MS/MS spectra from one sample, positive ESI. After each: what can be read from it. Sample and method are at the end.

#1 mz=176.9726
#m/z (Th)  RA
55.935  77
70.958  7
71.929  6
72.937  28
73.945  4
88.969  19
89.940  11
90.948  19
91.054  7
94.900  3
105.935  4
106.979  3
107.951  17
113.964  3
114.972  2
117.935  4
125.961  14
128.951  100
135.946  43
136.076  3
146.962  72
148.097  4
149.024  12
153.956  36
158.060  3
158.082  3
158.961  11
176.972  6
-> Likely inorganic or metal-containing ion. Confidence 0.80. Elutes at 127 s.

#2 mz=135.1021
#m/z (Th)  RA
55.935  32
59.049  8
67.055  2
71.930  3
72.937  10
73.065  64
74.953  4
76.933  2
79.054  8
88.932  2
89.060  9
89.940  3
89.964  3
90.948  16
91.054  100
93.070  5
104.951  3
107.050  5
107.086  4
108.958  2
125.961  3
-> The ion is C6H15O3+. Much of the strong signal is not assigned to this ion. Elutes at 127 s.

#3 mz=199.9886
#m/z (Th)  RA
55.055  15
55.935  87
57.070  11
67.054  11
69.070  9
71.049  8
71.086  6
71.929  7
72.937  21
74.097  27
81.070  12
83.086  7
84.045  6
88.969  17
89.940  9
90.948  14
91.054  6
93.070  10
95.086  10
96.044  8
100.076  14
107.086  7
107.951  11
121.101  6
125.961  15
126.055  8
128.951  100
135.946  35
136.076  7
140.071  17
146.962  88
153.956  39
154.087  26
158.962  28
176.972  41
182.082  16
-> Likely inorganic or metal-containing ion. Confidence 0.80. Elutes at 127 s.

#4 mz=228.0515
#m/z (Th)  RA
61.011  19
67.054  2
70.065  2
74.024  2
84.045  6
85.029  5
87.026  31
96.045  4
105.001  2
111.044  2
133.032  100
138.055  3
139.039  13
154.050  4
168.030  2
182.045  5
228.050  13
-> Best ion formula, uncertain: C9H10NO6+. A better scan would help confirm this. Much of the strong signal is not assigned to this ion. Elutes at 127 s.

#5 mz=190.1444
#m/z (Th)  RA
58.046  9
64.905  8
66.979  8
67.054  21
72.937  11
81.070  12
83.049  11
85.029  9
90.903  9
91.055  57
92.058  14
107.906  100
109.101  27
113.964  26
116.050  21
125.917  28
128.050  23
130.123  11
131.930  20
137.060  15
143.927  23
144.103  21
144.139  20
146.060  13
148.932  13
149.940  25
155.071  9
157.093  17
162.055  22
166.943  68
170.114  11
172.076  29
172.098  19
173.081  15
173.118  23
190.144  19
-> C9H20NO3+; most likely C9H19NO3 as [M+H]+. No structure assigned. Elutes at 127 s.

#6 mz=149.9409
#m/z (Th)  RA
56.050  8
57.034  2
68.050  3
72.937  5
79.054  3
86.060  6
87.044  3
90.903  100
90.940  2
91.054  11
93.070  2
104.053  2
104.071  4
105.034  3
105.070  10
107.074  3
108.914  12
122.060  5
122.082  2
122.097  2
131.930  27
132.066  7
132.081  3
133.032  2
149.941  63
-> Likely iron adduct ion: FeC2H5NOCl+. Confidence 0.87. Elutes at 128 s.

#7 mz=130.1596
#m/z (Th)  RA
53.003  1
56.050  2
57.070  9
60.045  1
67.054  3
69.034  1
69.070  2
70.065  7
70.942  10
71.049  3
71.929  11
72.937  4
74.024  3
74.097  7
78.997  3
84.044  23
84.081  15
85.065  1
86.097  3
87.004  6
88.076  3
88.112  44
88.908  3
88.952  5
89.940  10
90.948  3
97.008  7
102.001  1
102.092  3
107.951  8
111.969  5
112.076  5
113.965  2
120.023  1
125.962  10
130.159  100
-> Best ion formula, uncertain: C8H20N+. Elutes at 128 s.

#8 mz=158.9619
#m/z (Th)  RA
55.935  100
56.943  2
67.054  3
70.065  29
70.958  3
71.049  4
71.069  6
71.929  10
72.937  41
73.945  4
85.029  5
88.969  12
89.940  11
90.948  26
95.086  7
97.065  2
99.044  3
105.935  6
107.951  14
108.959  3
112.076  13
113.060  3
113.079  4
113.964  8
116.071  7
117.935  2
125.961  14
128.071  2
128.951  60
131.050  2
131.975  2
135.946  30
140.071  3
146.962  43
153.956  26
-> Likely inorganic or metal-containing ion. Confidence 0.80. Elutes at 128 s.

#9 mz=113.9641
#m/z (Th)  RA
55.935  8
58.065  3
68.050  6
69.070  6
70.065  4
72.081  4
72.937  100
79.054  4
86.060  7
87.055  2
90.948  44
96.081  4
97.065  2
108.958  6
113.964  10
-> Likely iron adduct ion: FeC2H4NO+. Confidence 0.97. Elutes at 128 s.

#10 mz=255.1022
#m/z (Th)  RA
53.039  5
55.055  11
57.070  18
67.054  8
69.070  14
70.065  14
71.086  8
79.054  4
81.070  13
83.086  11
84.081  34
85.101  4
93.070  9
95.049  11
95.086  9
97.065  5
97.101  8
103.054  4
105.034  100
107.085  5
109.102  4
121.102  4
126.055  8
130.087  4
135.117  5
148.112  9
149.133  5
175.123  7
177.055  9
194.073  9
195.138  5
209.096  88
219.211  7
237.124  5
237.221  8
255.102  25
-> Mass differences fit CH2O2 to 209.096. By mass alone: 148.112 C10H14N+, 107.085 C8H11+, 97.101 C7H13+, 93.070 C7H9+, 84.081 C5H10N+, 83.086 C6H11+, 81.070 C6H9+, 71.086 C5H11+, 70.065 C4H8N+, 69.070 C5H9+, 67.054 C5H7+, 57.070 C4H9+, 55.055 C4H7+, 53.039 C4H5+. Formula: undetermined. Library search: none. Elutes at 129 s.

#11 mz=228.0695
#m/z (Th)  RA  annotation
57.070  2
61.011  21  C2H5S+
84.045  6  C4H6NO+
85.029  7  C4H5O2+
87.026  30  C4H7S+
96.045  5  C5H6NO+
105.001  2
105.038  4
133.032  100  C5H9O2S+ loss of C5H5NO
138.055  3
139.039  11  C7H7O3+ loss of C3H7NS
154.050  5  C7H8NO3+ loss of C3H6S
182.045  4
200.056  2
228.070  17  C10H14NO3S+ precursor
-> Best ion formula, uncertain: C10H14NO3S+. Confidence 0.83. Elutes at 129 s.

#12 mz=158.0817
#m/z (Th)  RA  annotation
54.947  3
55.935  21
69.070  2
70.065  100  C4H8N+ pyrrolinium (proline/pyrrolidine immonium)
70.942  4
72.937  9
88.952  2
88.969  2
89.940  3
90.948  5
95.086  3
98.060  5  C5H8NO+ loss of C2H4O2
102.091  2
107.950  3
111.969  8
112.076  55  C6H10NO+ loss of CH2O2
112.112  4
116.071  23  C5H10NO2+ loss of C2H2O
125.003  4
125.961  3
128.071  5  C6H10NO2+ loss of CH2O
128.951  14
129.979  4
135.946  6
140.071  14  C7H10NO2+ loss of H2O
146.962  12
153.956  8
158.082  13  C7H12NO3+ precursor
-> Likely N-acetylproline, CC(=O)N1CCCC1C(=O)O (C7H11NO3, [M+H]+). Confidence 0.83. Elutes at 129 s.
Structure candidates for C7H11NO3 [M+H]+, most likely first: N-acetylproline, CC(=O)N1CCCC1C(=O)O (0.83); not listed (0.17)

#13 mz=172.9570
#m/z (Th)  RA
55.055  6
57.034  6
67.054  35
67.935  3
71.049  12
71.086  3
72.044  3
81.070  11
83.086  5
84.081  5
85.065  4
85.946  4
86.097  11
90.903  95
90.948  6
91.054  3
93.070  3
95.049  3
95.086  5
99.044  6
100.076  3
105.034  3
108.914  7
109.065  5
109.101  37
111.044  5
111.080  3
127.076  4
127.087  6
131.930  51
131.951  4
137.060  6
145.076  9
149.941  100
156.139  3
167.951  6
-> Likely iron adduct ion: FeC4H6N2Cl+. Confidence 0.94. Elutes at 129 s.

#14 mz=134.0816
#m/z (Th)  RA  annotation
51.018  1
55.935  15
56.050  13  C3H6N+ loss of C2H6O3
57.034  25  C3H5O+ loss of C2H7NO2
57.935  2
61.011  3
69.034  2  C4H5O+ loss of CH7NO2
70.066  1  C4H8N+ loss of CH2O2 + H2O
72.937  5
73.065  2  C4H9O+ loss of CH3NO2
74.938  5
74.953  2
78.997  2
79.055  9
81.070  2
81.883  2
86.060  22  C4H8NO+ loss of CH4O2
87.044  2  C4H7O2+ loss of CH5NO
89.006  3
90.948  7
92.900  16
98.060  2  C5H8NO+ loss of 2 H2O
104.071  16  C4H10NO2+ loss of CH2O
104.951  3
106.065  35
107.049  2
115.964  6
116.071  30  C5H10NO2+ loss of H2O
125.003  5
134.081  100  C5H12NO3+ precursor
-> C5H12NO3+; most likely C5H11NO3 as [M+H]+. No structure assigned. Confidence 0.90. Elutes at 130 s.
Structure candidates for C5H11NO3 [M+H]+, most likely first: [4-(hydroxymethyl)-1,3-oxazolidin-4-yl]methanol, OCC1(CO)COCN1 (0.34); 6-amino-1,3-dioxepan-5-ol, NC1COCOCC1O (0.04); not listed (0.62)

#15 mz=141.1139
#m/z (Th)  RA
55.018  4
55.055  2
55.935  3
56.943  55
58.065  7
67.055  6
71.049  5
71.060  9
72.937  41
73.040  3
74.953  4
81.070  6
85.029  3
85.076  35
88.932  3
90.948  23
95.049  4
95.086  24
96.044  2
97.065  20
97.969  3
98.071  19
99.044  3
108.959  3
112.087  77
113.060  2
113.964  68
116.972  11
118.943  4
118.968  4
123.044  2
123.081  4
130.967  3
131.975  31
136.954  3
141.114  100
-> [M+H]+ of C6H12N4; best candidate, uncertain: Methenamine, C1N2CN3CN1CN(C2)C3. Much of the strong signal is not assigned to this ion. Elutes at 130 s.

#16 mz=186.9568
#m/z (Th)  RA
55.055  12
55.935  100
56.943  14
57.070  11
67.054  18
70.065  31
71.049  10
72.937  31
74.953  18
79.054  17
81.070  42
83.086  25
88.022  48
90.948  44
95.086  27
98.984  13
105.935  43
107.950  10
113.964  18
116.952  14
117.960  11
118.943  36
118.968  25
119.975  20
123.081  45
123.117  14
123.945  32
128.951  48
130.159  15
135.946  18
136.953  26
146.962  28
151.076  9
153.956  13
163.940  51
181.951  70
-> Likely inorganic or metal-containing ion. Confidence 0.80. Elutes at 130 s.

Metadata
Organism: Mus musculus
MS platform: Q Exactive
Study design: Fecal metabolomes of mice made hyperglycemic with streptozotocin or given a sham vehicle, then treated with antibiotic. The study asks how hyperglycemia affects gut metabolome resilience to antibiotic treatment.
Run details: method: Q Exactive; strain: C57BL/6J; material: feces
Title: Hyperglycemic Gut Antibiotic Resilience
Accession: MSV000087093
